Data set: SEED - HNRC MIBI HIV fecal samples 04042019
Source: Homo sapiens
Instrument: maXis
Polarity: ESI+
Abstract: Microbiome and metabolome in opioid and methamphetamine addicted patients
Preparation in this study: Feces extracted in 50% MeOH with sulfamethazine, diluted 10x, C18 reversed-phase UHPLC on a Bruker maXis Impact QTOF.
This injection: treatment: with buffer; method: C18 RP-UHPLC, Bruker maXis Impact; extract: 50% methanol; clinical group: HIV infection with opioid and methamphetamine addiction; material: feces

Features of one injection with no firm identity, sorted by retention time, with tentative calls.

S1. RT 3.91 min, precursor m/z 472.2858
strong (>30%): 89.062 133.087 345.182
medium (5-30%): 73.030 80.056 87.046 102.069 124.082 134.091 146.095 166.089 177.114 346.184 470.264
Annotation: By mass alone: 133.087 C6H13O3+, 87.046 C4H7O2+.

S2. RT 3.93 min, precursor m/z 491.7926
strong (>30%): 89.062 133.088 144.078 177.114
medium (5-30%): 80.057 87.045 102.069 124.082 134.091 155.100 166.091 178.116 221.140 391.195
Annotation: By mass alone: 133.088 C6H13O3+, 87.045 C4H7O2+.

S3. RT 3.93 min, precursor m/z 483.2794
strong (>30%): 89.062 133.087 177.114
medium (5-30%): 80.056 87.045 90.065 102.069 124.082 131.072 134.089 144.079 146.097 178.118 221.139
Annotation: By mass alone: 133.087 C6H13O3+, 131.072 C6H11O3+, 87.045 C4H7O2+.
